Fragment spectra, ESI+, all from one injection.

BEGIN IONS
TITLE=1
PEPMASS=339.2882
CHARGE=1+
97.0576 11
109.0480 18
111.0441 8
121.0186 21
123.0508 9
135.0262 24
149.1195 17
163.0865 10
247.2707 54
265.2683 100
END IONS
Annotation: The ion is C21H39O3+. This scan alone may not settle the call. Some main peaks are unassigned, so the spectrum may be mixed. Eluted at 23.3 min.

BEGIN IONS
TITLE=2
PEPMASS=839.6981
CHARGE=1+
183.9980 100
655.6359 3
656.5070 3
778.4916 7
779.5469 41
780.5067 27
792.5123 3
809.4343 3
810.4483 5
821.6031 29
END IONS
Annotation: Best ion formula, uncertain: C49H96N2O6P+. This scan alone may not settle the call. Some main peaks are unassigned, so the spectrum may be mixed. Eluted at 23.4 min.

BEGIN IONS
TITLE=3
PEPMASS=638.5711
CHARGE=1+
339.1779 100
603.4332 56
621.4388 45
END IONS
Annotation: The ion is C39H76NO5+. This scan alone may not settle the call. Some main peaks are unassigned, so the spectrum may be mixed. Eluted at 23.2 min.

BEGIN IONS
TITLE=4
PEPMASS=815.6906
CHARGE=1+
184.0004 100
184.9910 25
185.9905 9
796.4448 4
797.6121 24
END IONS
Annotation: A weak lead: SM 42:2;O2, C47H93N2O6P, [M+H]+. What was isolated is the M+2 isotope of that ion. Eluted at 23.1 min.

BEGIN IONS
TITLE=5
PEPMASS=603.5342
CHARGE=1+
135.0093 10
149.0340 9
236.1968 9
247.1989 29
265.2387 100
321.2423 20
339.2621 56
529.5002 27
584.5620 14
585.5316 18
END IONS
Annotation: Best ion formula, uncertain: C39H71O4+. This scan alone may not settle the call. Some main peaks are unassigned, so the spectrum may be mixed. Eluted at 23.3 min.

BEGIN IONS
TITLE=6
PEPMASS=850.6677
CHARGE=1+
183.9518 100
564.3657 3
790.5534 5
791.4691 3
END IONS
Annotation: Best ion formula, uncertain: C50H93NO7P+. This scan alone may not settle the call. Some main peaks are unassigned, so the spectrum may be mixed. Eluted at 23.1 min.

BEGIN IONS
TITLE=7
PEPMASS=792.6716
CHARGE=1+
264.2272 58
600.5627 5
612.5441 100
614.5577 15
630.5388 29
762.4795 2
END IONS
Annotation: Best ion formula, uncertain: C48H90NO7+. This scan alone may not settle the call. Eluted at 23.4 min.

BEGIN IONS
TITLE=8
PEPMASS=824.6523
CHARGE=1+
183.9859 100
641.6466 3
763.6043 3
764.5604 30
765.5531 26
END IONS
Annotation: Best ion formula, uncertain: C48H91NO7P+. This scan alone may not settle the call. Eluted at 23.0 min.

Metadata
Organism: Homo sapiens
MS platform: LTQ Velos ETD
Study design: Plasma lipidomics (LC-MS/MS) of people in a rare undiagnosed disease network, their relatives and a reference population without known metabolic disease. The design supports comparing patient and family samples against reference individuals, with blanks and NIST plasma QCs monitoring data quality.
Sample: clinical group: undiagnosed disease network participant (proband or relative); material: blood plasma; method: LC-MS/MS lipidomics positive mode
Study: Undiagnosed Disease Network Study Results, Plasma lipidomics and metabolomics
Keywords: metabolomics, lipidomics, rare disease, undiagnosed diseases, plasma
